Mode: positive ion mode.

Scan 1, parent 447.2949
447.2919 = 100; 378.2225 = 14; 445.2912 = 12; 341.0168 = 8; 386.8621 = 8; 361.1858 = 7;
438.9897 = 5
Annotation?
Ion formula probably C21H44NaO8+. This ion alone may not settle the call. Retention time: 4.1 min.

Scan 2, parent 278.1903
278.1909 = 100 (C20H24N+ precursor); 233.1308 = 25 (C18H17+ (loss of C2H7N)); 234.1351 = 6; 91.0547 = 6 (C7H7+); 105.0714 = 4; 202.0802 = 4;
218.1084 = 4; 203.0869 = 3; 179.0833 = 3 (C14H11+ (loss of C6H13N)); 191.0858 = 3 (C15H11+ (loss of C5H13N)); 205.1034 = 3; 192.0893 = 3;
106.0759 = 3; 155.0914 = 2
Identity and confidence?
Ion formula C20H24N+; adduct and structure open. This scan alone may not settle the call. Retention time: 4.2 min.

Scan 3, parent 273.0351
144.0446 = 100 (C9H6NO+); 271.1300 = 61; 111.9916 = 60; 129.9975 = 43; 185.0041 = 30; 203.0943 = 25;
249.0984 = 24; 247.2908 = 12; 244.9360 = 8
What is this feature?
[M+H]+ of C13H8N2O3S; best candidate, uncertain: Indolokine A5, O=C(O)c1csc(C(=O)c2c[nH]c3ccccc23)n1. This scan alone may not settle the call. Retention time: 4.0 min.
Possible structures for C13H8N2O3S [M+H]+ (probability): Indolokine A5, O=C(O)c1csc(C(=O)c2c[nH]c3ccccc23)n1 53%; other 47%

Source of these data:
Species: Staphylococcus aureus
Instrument: maXis
Clinical group: atopic dermatitis
Extract: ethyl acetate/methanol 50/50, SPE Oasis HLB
Material: bacterial isolate extract
Study: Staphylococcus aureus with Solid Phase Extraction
